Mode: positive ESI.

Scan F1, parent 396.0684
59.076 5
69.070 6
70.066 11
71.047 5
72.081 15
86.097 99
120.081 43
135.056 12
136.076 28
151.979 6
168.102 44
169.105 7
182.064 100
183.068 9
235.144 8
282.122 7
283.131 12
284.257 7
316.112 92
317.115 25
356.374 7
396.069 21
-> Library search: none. Tentative formulas, best first: C16H18N3O5S2+ 0.82. Top candidate: [M+H]+ of C16H17N3O5S2. Under C16H18N3O5S2+: fragments: 316.112 C16H18N3O2S+, 182.064 C9H12NOS+, 168.102 C9H14NO2+, 136.076 C8H10NO+, 135.056 C7H7N2O+, 120.081 C8H10N+, 86.097 C5H12N+, 72.081 C4H10N+, 70.066 C4H8N+, 69.070 C5H9+. Mass differences fit SO3 to 316.112. RT 2.6 min.

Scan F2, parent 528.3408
70.065 63 C4H8N+
72.081 24 C4H10N+
86.096 43 C5H12N+
120.081 6 C8H10N+
185.165 12 C10H21N2O+
187.108 7 C8H15N2O3+
199.181 19 C11H23N2O+
201.124 5 C9H17N2O3+
203.103 100 C8H15N2O4+
204.106 11
213.160 9 C11H21N2O2+
227.176 20 C12H23N2O2+
302.171 4 C13H24N3O5+
-> Best ion formula, uncertain: C25H46N5O7+. (p = 0.77). RT 2.6 min.
Chance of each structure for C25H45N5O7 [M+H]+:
  CC(C)CC(NC(=O)C(N)C(C)C)C(=O)NC(CC(C)C)C(=O)N1CCCC1C(=O)NC(CO)C(=O)O, p=11%
  other, p=89%

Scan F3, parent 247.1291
56.050 13 C3H6N+ (loss of C7H13NO5)
70.066 5 C4H8N+ (loss of C6H11NO5)
72.081 5 C4H10N+ (loss of C6H9NO5)
86.097 100 C5H12N+ (loss of C5H7NO5)
87.055 11 C3H7N2O+ (loss of C7H12O4)
87.100 9
88.039 27 C3H6NO2+ (loss of C7H13NO3)
98.024 5 C4H4NO2+ (loss of C6H15NO3)
104.053 34
115.050 11 C4H7N2O2+ (loss of C6H12O3)
116.071 8 C5H10NO2+ (loss of C5H9NO3)
124.087 9
132.102 68 C6H14NO2+ (loss of C4H5NO3)
133.106 8
141.103 22 C7H13N2O+ (loss of C3H6O4)
142.106 4
143.118 8 C7H15N2O+ (loss of C3H4O4)
156.102 5 C8H14NO2+ (loss of C2H5NO3)
166.086 15 C9H12NO2+ (loss of CH7NO3)
183.113 10 C9H15N2O2+ (loss of CH2O2 + H2O)
184.098 5 C9H14NO3+ (loss of CH5NO2)
187.108 8 C8H15N2O3+ (loss of C2H4O2)
189.124 11 C8H17N2O3+ (loss of C2H2O2)
201.124 37 C9H17N2O3+ (loss of CH2O2)
212.092 13 C10H14NO4+ (loss of H2O + NH3)
224.927 19
229.118 10 C10H17N2O4+ (loss of H2O)
247.129 8 C10H19N2O5+ (precursor)
-> [M+H]+ of C10H18N2O5; a weak lead is Asp-Ile, CCC(C)C(NC(=O)C(N)CC(=O)O)C(=O)O or something close to it. (p = 0.61). RT 0.7 min.
Chance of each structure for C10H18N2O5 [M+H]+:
  Asp-Ile, CCC(C)C(NC(=O)C(N)CC(=O)O)C(=O)O, p=61%
  aspartylleucine, CC(C)CC(NC(=O)C(N)CC(=O)O)C(=O)O, p=11%
  other, p=28%

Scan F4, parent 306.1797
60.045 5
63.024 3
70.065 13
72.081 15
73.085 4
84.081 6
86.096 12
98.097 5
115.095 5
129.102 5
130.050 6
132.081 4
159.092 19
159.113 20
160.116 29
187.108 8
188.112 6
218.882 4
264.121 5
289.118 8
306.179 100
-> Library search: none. Formula: undetermined. Small ions: 159.113 C7H15N2O2+, 159.092 C10H11N2+, 132.081 C9H10N+, 130.050 C5H8NO3+, 129.102 C6H13N2O+, 98.097 C6H12N+, 86.096 C5H12N+, 84.081 C5H10N+, 72.081 C4H10N+, 70.065 C4H8N+, 60.045 C2H6NO+. RT 0.8 min.

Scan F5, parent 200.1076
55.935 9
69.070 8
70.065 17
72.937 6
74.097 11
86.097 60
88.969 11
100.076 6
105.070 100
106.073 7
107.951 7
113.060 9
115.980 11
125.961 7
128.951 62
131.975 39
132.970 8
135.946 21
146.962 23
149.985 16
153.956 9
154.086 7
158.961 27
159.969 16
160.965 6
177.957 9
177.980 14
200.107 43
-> Ion C13H14NO+, likely [M+H]+ of C13H13NO; structure open. Some main peaks are unassigned, so the spectrum may be mixed. RT 2.2 min.

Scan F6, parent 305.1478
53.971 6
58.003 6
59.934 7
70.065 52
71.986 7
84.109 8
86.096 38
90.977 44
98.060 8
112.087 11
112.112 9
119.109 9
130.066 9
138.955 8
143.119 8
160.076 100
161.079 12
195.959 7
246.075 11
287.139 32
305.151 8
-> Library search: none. Formula: undetermined. Mass differences fit C3H9N to 246.075. Small ions: 143.119 C7H15N2O+, 112.112 C7H14N+, 112.087 C5H10N3+, 98.060 C5H8NO+, 86.096 C5H12N+, 70.065 C4H8N+. RT 2.6 min.

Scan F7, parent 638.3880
70.065 48 C4H8N+
72.081 10 C4H10N+
86.097 11 C5H12N+
183.150 15 C10H19N2O+
186.124 26 C8H16N3O2+
198.256 4
211.144 12 C11H19N2O2+
214.119 12 C9H16N3O3+
215.139 100 C10H19N2O3+
216.143 10
229.156 5 C11H21N2O3+
311.171 7
371.061 4
400.149 4
418.811 4
425.276 7 C21H37N4O5+
527.100 4
544.984 4
581.152 5
-> Ion C30H52N7O8+, likely [M+H]+ of C30H51N7O8; structure open. (p = 0.86). RT 2.9 min.

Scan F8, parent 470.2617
70.065 66 C4H8N+
72.081 21 C4H10N+
84.044 40 C4H6NO+
86.097 58 C5H12N+
101.071 57 C4H9N2O+
120.081 8 C8H10N+
129.066 8 C5H9N2O2+
132.102 11 C6H14NO2+
183.113 37 C9H15N2O2+
197.129 21 C10H17N2O2+
211.108 12 C10H15N2O3+
228.135 10 C10H18N3O3+
229.155 100 C11H21N2O3+
230.158 11
242.150 24 C11H20N3O3+
243.134 20 C11H19N2O4+
260.161 4 C11H22N3O4+
283.106 4
319.302 4
338.989 5
339.166 24 C15H23N4O5+ (loss of C6H13NO2)
340.170 4
-> Best ion formula, uncertain: C21H36N5O7+. (p = 0.56). RT 2.8 min.

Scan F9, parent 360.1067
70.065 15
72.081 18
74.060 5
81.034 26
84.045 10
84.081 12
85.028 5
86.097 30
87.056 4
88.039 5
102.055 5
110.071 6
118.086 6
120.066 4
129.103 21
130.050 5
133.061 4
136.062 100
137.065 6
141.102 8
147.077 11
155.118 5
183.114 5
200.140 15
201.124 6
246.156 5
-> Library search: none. Formula: undetermined. Small ions: 155.118 C8H15N2O+, 147.077 C5H11N2O3+, 141.102 C7H13N2O+, 136.062 C5H6N5+, 130.050 C5H8NO3+, 129.103 C6H13N2O+, 118.086 C5H12NO2+, 110.071 C5H8N3+, 102.055 C4H8NO2+, 86.097 C5H12N+, 85.028 C4H5O2+, 84.081 C5H10N+, 84.045 C4H6NO+, 81.034 C5H5O+, 74.060 C3H8NO+, 72.081 C4H10N+, 70.065 C4H8N+. RT 0.4 min.

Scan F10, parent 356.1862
53.003 5 C3HO+
55.055 9 C4H7+
58.066 7 C3H8N+
70.065 26 C4H8N+
72.081 54 C4H10N+
84.044 8 C4H6NO+
86.097 37 C5H12N+
88.076 13 C4H10NO+
90.977 11
120.081 10 C8H10N+
126.092 9 C7H12NO+
136.076 8 C8H10NO+
146.082 11 C6H12NO3+
156.081 6 C11H10N+
167.082 8
193.096 7
214.108 16 C10H16NO4+ (loss of C11H10)
218.155 7 C14H20NO+ (loss of C7H6O3)
220.934 11
232.118 12
288.922 13
296.058 7
356.185 100 C21H26NO4+ (precursor)
-> Best ion formula, uncertain: C21H26NO4+. (p = 0.70). RT 2.5 min.

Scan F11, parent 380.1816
70.065 32 C4H8N+
72.042 6
72.081 47 C4H10N+
74.060 8 C3H8NO+
84.081 17 C5H10N+
86.097 29 C5H12N+
88.039 6 C3H6NO2+
120.081 100 C8H10N+
121.084 10
127.087 12 C6H11N2O+
129.102 7 C6H13N2O+
136.076 10 C8H10NO+
155.043 22
166.086 21 C9H12NO2+
167.102 7
169.097 11 C8H13N2O2+
187.108 100 C8H15N2O3+ (loss of C10H11NO3)
215.103 16 C9H15N2O4+ (loss of C9H11NO2)
217.097 10 C12H13N2O2+ (loss of C6H13NO4)
233.114 8 C9H17N2O5+ (loss of C9H9NO)
235.108 19 C12H15N2O3+ (loss of C6H11NO3)
263.102 14 C13H15N2O4+ (loss of C5H11NO2)
268.127 64
294.123 7
-> [M+H]+ of C18H25N3O6; a weak lead is Asp-Val-Phe, CC(C)C(NC(=O)C(N)CC(=O)O)C(=O)NC(Cc1ccccc1)C(=O)O or something close to it. (p = 0.52). RT 2.5 min.
Chance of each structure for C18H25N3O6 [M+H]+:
  Asp-Val-Phe, CC(C)C(NC(=O)C(N)CC(=O)O)C(=O)NC(Cc1ccccc1)C(=O)O, p=41%
  other, p=59%

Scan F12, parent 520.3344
56.050 5
70.065 25
72.081 11
84.081 10
86.097 24
87.044 10 C4H7O2+
89.060 100 C4H9O2+
91.888 9
92.066 7
94.013 5
108.988 5
117.096 5
120.081 18
129.102 11
133.086 39 C6H13O3+
136.076 14
141.875 6
149.071 6
159.092 10
160.096 6 C7H14NO3+
177.112 12 C8H17O4+
198.059 13
199.108 6
200.140 16
201.124 9
302.922 6
457.269 7
489.899 7
-> Best ion formula, uncertain: C22H50NO12+. (p = 0.81). RT 2.7 min.

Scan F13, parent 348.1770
60.045 29 C2H6NO+
70.066 24 C4H8N+
72.081 6 C4H10N+
74.060 11 C3H8NO+
84.045 8 C4H6NO+
86.097 30 C5H12N+
87.055 5 C3H7N2O+
102.055 12 C4H8NO2+
105.066 10 C3H9N2O2+
126.055 32 C6H8NO2+
129.066 5 C5H9N2O2+
132.102 27 C6H14NO2+
141.103 7 C7H13N2O+
144.066 14 C6H10NO3+
154.050 40 C7H8NO3+ (loss of C7H18N2O4)
159.113 8 C7H15N2O2+ (loss of C7H11NO5)
171.077 42 C7H11N2O3+ (loss of C7H15NO4)
187.108 6 C8H15N2O3+ (loss of C6H11NO4)
189.087 100 C7H13N2O4+ (loss of C7H13NO3)
190.090 9
197.129 11 C10H17N2O2+ (loss of C4H9NO5)
199.072 5 C8H11N2O4+ (loss of C6H15NO3)
201.124 5 C9H17N2O3+ (loss of C5H9NO4)
216.098 11 C8H14N3O4+ (loss of C6H12O3)
217.082 67 C8H13N2O5+ (loss of C6H13NO2)
218.086 8
243.134 8 C11H19N2O4+ (loss of C3H7NO3)
330.166 7 C14H24N3O6+ (loss of H2O)
-> [M+H]+ of C14H25N3O7; a weak lead is Ser-Glu-Ile, CCC(C)C(NC(=O)C(CCC(=O)O)NC(=O)C(N)CO)C(=O)O or something close to it. Likely class: Carboxylic acids and derivatives. (p = 0.52). RT 0.8 min.
Chance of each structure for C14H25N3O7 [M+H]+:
  Ser-Glu-Leu, CC(C)CC(NC(=O)C(CCC(=O)O)NC(=O)C(N)CO)C(=O)O, p=24%
  Ser-Glu-Ile, CCC(C)C(NC(=O)C(CCC(=O)O)NC(=O)C(N)CO)C(=O)O, p=7%
  other, p=69%

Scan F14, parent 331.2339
70.065 8 C4H8N+
72.081 30 C4H10N+
74.060 5 C3H8NO+
84.045 8 C4H6NO+
84.081 73 C5H10N+
86.097 49 C5H12N+
116.071 5 C5H10NO2+
118.086 5 C5H12NO2+
129.103 100 C6H13N2O+
130.050 36 C5H8NO3+
130.106 8
132.102 8 C6H14NO2+ (loss of C9H17N3O2)
133.061 9 C4H9N2O3+ (loss of C11H22N2O)
136.062 21
147.077 60 C5H11N2O3+ (loss of C10H20N2O)
155.118 8 C8H15N2O+ (loss of C7H16N2O3)
157.134 20 C8H17N2O+ (loss of C7H14N2O3)
171.149 10 C9H19N2O+ (loss of C6H12N2O3)
173.129 13 C8H17N2O2+ (loss of C7H14N2O2)
183.113 11 C9H15N2O2+ (loss of C6H16N2O2)
197.165 5 C11H21N2O+ (loss of C4H10N2O3)
199.145 6 C10H19N2O2+ (loss of C5H12N2O2)
200.140 32 C9H18N3O2+ (loss of C6H13NO2)
211.108 6
216.098 12 C8H14N3O4+ (loss of C7H17N)
228.134 5 C10H18N3O3+ (loss of C5H13NO)
269.113 9
331.234 29 C15H31N4O4+ (precursor)
-> [M+H]+ of C15H30N4O4; a weak lead is Lys-Ala-Leu, CC(C)CC(NC(=O)C(C)NC(=O)C(N)CCCCN)C(=O)O or something close to it. (p = 0.52). RT 0.4 min.
Chance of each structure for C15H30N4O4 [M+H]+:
  Lys-Ala-Ile, CCC(C)C(NC(=O)C(C)NC(=O)C(N)CCCCN)C(=O)O, p=30%
  Lys-Ala-Leu, CC(C)CC(NC(=O)C(C)NC(=O)C(N)CCCCN)C(=O)O, p=12%
  Lys-Ile-Ala, CCC(C)C(NC(=O)C(N)CCCCN)C(=O)NC(C)C(=O)O, p=5%
  other, p=53%

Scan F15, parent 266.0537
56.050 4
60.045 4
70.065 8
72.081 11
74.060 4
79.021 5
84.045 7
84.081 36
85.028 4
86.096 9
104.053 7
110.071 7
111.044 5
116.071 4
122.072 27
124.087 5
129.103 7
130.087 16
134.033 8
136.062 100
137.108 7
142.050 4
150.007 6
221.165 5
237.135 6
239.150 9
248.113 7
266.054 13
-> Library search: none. Formula: undetermined. Small ions: 136.062 C5H6N5+, 130.087 C6H12NO2+, 129.103 C6H13N2O+, 122.072 C6H8N3+, 111.044 C6H7O2+, 110.071 C5H8N3+, 86.096 C5H12N+, 84.081 C5H10N+, 84.045 C4H6NO+, 72.081 C4H10N+, 70.065 C4H8N+. RT 0.3 min.

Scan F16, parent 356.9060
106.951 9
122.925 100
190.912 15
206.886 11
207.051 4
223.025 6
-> Likely inorganic or metal-containing ion. (p = 0.80). RT 0.2 min.

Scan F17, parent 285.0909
56.050 100 C3H6N+
70.065 29 C4H8N+
72.081 16 C4H10N+
81.045 15 C4H5N2+
84.044 8 C4H6NO+
84.081 11 C5H10N+
86.097 23 C5H12N+ (loss of C7H5NO4S)
98.060 8 C5H8NO+ (loss of C7H9NO3S)
110.071 7
113.910 6
116.071 10 C5H10NO2+ (loss of C7H7NO2S)
124.087 12
125.071 12 C6H9N2O+ (loss of C6H8O3S)
126.075 6
130.086 7 C6H12NO2+ (loss of C6H5NO2S)
134.027 8 C4H8NO2S+ (loss of C8H9NO2)
142.098 14
173.092 10 C7H13N2O3+ (loss of C5H4OS)
183.113 9 C9H15N2O2+ (loss of C3H2O2S)
184.043 11 C8H10NO2S+ (loss of C4H7NO2)
222.058 6 C11H12NO2S+ (loss of CH5NO2)
239.085 24 C11H15N2O2S+ (loss of CH2O2)
239.104 6
241.118 6 C11H17N2O4+ (loss of CS)
248.175 8
266.186 33
267.189 11
285.093 22 C12H17N2O4S+ (precursor)
-> Best ion formula, uncertain: C12H17N2O4S+. (p = 0.81). RT 0.6 min.

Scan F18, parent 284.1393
69.070 4 C5H9+
70.065 32 C4H8N+
72.081 9 C4H10N+
84.045 4 C4H6NO+
84.081 9 C5H10N+
86.097 22 C5H12N+ (loss of C11H6N2O2)
89.060 8
91.889 7
108.910 3
120.081 5 C8H10N+ (loss of C8H8N2O2)
120.945 3
126.055 4 C6H8NO2+ (loss of C10H10N2)
129.103 6 C6H13N2O+ (loss of C10H5NO)
131.016 5
138.092 5 C8H12NO+ (loss of C8H6N2O)
140.876 4
142.160 4
155.082 5 C7H11N2O2+ (loss of C9H7N)
169.205 4
178.833 3
179.083 3
190.911 4
205.156 4
229.155 6
250.070 4
269.116 12 C15H15N3O2+•
270.978 3
284.140 100 C16H18N3O2+ (precursor)
-> Best ion formula, uncertain: C16H18N3O2+. (p = 0.78). RT 2.4 min.

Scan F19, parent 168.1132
57.034 9 C3H5O+ (loss of C5H9N3)
70.065 11 C4H8N+ (loss of C4H6N2O)
72.081 8 C4H10N+ (loss of C4H4N2O)
75.044 9
81.070 9 C6H9+ (loss of C2H5N3O)
84.960 13
89.060 9
95.060 100 C5H7N2+ (loss of C3H7NO)
96.044 38 C5H6NO+ (loss of C3H8N2)
107.049 14 C7H7O+ (loss of CH7N3)
109.065 20 C7H9O+ (loss of CH5N3)
110.060 9 C6H8NO+ (loss of C2H6N2)
111.044 7
112.087 35 C5H10N3+ (loss of C3H4O)
122.060 20 C7H8NO+ (loss of CH6N2)
123.081 12
124.076 8 C7H10NO+ (loss of CH4N2)
126.067 9 C5H8N3O+ (loss of C3H6)
130.982 13
138.055 14
140.071 8
144.998 34
146.030 10
150.055 86
150.103 23 C8H12N3+ (loss of H2O)
151.087 18 C8H11N2O+ (loss of NH3)
152.071 31
168.113 48 C8H14N3O+ (precursor)
-> [M+H]+ of C8H13N3O; a weak lead is N-[2-(1H-imidazol-5-yl)ethyl]propanamide, CCC(=O)NCCc1cnc[nH]1 or something close to it. The candidate was generated in silico. (p = 0.70). RT 0.4 min.
Chance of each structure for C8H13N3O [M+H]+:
  N-[2-(1H-imidazol-5-yl)ethyl]propanamide, CCC(=O)NCCc1cnc[nH]1 (in silico), p=70%
  other, p=30%
